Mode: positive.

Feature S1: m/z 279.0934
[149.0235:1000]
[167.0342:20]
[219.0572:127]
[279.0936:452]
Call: Ion formula C18H16OP+; adduct and structure open. This scan alone may not settle the call. Some main peaks are unassigned, so the spectrum may be mixed. Observed at 10.6 min.

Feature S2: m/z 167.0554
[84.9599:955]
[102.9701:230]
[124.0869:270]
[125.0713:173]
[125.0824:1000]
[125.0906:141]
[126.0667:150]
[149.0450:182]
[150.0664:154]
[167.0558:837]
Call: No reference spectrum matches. No formula scored well. Losses from the precursor: H2O to 149.0450. Observed at 10.5 min.

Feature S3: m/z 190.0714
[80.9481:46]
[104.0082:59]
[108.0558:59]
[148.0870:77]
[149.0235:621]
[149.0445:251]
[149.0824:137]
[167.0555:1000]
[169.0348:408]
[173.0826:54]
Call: Likely siloxane background ion. Observed at 10.6 min.

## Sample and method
Acquired on: Q Exactive
Run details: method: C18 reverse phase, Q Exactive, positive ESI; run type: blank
Dataset: Lab ETNP 2017 and 2018
